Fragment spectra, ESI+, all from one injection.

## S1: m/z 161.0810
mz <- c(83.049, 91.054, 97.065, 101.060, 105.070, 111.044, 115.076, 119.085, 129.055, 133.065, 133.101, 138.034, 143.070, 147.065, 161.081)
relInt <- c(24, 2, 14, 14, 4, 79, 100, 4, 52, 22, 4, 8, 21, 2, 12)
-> Tentatively Methyl hexanedioate, COC(=O)CCCCC(=O)O (C7H12O4, [M+H]+). RT = 5.8 min.
Assigned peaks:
- 83.049 = C5H7O+ (loss of C2H6O3)
- 97.065 = C6H9O+ (loss of CH2O2 + H2O)
- 101.060 = C5H9O2+ (loss of C2H4O2)
- 111.044 = C6H7O2+ (loss of CH6O2)
- 115.076 = C6H11O2+ (loss of CH2O2)
- 129.055 = C6H9O3+ (loss of CH4O)
- 143.070 = C7H11O3+ (loss of H2O)
- 161.081 = C7H13O4+ (precursor)
Chance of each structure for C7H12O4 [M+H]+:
- Methyl hexanedioate, COC(=O)CCCCC(=O)O (0.55)
- pimelic acid, O=C(O)CCCCCC(=O)O (0.07)
- other (0.38)

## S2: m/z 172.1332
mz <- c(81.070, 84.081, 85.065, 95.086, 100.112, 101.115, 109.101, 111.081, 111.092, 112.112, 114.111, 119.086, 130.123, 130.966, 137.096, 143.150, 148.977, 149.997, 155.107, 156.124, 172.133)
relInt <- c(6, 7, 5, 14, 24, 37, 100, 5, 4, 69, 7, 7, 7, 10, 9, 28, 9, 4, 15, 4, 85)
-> Likely formula C9H17NO2 ([M+H]+, ion C9H18NO2+). RT = 9.8 min.
Assigned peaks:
- 81.070 = C6H9+ (loss of C3H9NO2)
- 84.081 = C5H10N+ (loss of C4H8O2)
- 85.065 = C5H9O+ (loss of C4H9NO)
- 95.086 = C7H11+ (loss of C2H7NO2)
- 100.112 = C6H14N+ (loss of C3H4O2)
- 109.101 = C8H13+ (loss of CH5NO2)
- 111.081 = C7H11O+ (loss of C2H7NO)
- 112.112 = C7H14N+ (loss of C2H4O2)
- 119.086 = C9H11+ (loss of 2 H2O + NH3)
- 130.123 = C7H16NO+ (loss of C2H2O)
- 137.096 = C9H13O+ (loss of H2O + NH3)
- 155.107 = C9H15O2+ (loss of NH3)
- 172.133 = C9H18NO2+ (precursor)

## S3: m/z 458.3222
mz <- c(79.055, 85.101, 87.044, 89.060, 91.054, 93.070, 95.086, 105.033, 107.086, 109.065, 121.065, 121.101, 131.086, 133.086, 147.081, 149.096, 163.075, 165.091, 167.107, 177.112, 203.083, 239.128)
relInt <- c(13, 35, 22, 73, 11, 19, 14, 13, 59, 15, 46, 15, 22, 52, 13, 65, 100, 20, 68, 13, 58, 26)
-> By mass alone: 167.107 C10H15O2+, 165.091 C10H13O2+, 149.096 C10H13O+, 133.086 C6H13O3+, 131.086 C10H11+, 121.101 C9H13+, 121.065 C8H9O+, 109.065 C7H9O+, 107.086 C8H11+, 95.086 C7H11+, 93.070 C7H9+, 91.054 C7H7+, 89.060 C4H9O2+, 87.044 C4H7O2+, 85.101 C6H13+, 79.055 C6H7+. RT = 10.6 min

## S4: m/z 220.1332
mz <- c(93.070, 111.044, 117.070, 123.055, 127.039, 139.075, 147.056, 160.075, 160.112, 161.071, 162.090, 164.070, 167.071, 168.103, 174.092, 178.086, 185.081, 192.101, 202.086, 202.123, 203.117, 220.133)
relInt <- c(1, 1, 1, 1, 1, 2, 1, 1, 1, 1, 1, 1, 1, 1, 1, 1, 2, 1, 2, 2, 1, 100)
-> Tentative composition C13H18NO2+. RT = 2.4 min.
Assigned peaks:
- 93.070 = C7H9+ (loss of C6H9NO2)
- 111.044 = C6H7O2+ (loss of C7H11N)
- 117.070 = C9H9+ (loss of C4H9NO2)
- 139.075 = C8H11O2+ (loss of C5H7N)
- 160.075 = C10H10NO+ (loss of C3H8O)
- 160.112 = C11H14N+ (loss of C2H4O2)
- 164.070 = C9H10NO2+ (loss of C4H8)
- 168.103 = C9H14NO2+ (loss of C4H4)
- 174.092 = C11H12NO+ (loss of C2H6O)
- 178.086 = C10H12NO2+ (loss of C3H6)
- 192.101 = C11H14NO2+ (loss of C2H4)
- 202.123 = C13H16NO+ (loss of H2O)
- 220.133 = C13H18NO2+ (precursor)

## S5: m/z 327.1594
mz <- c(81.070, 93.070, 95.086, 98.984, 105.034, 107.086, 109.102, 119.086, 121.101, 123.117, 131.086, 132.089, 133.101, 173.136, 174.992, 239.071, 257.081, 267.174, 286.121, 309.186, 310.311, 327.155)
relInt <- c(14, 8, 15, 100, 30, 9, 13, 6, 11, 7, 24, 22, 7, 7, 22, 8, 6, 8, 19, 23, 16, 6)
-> Tentative composition C20H23O4+. RT = 10.2 min

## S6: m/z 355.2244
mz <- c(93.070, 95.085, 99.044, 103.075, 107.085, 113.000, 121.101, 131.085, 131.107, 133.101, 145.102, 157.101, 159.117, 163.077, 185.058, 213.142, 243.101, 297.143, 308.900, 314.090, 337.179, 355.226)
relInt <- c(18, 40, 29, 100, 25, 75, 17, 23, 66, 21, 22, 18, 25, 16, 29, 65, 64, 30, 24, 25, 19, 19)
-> Tentative composition C16H36O6P+. This spectrum alone may not be enough to confirm it. RT = 9.5 min.
Assigned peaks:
- 93.070 = C7H9+
- 95.085 = C7H11+
- 99.044 = C5H7O2+
- 103.075 = C5H11O2+
- 107.085 = C8H11+
- 113.000 = CH6O4P+
- 121.101 = C9H13+
- 131.085 = C10H11+
- 131.107 = C7H15O2+
- 133.101 = C10H13+
- 145.102 = C11H13+
- 157.101 = C12H13+ (loss of C4H23O6P)
- 159.117 = C12H15+ (loss of C4H21O6P)
- 185.058 = C5H14O5P+ (loss of C11H22O)
- 355.226 = C16H36O6P+ (precursor)
Chance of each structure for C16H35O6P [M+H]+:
- CCCCOCCOP(=O)(OCCCC)OCCOCCCC (in silico) (0.10)
- other (0.90)

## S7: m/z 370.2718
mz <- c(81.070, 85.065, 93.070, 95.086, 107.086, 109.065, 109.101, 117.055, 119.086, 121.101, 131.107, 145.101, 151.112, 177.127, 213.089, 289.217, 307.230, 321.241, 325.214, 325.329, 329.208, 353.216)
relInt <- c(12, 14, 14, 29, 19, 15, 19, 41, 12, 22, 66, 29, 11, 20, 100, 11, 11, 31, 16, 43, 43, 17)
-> Mass differences fit C2H7N to 325.214. By mass alone: 151.112 C10H15O+, 145.101 C11H13+, 131.107 C7H15O2+, 121.101 C9H13+, 119.086 C9H11+, 117.055 C5H9O3+, 109.101 C8H13+, 109.065 C7H9O+, 107.086 C8H11+, 95.086 C7H11+, 93.070 C7H9+, 85.065 C5H9O+, 81.070 C6H9+. RT = 10.2 min

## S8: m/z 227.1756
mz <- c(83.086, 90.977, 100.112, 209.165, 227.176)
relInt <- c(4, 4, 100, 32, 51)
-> Tentatively 1,8-diazacyclotetradecane-2,7-dione, O=C1CCCCC(=O)NCCCCCCN1 (C12H22N2O2, [M+H]+). RT = 14.2 min.
Assigned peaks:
- 83.086 = C6H11+ (loss of C6H12N2O2)
- 100.112 = C6H14N+ (loss of C6H9NO2)
- 209.165 = C12H21N2O+ (loss of H2O)
- 227.176 = C12H23N2O2+ (precursor)
Chance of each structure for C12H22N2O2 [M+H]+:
- 1,8-diazacyclotetradecane-2,7-dione, O=C1CCCCC(=O)NCCCCCCN1 (0.65)
- other (0.35)

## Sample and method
Source given for the study: environmental samples
Mass spectrometer: Q Exactive
This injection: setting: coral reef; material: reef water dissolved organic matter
Data set: Moorea2021 Diel PearlJam Recharge
Keywords: Coral reefs, DOM
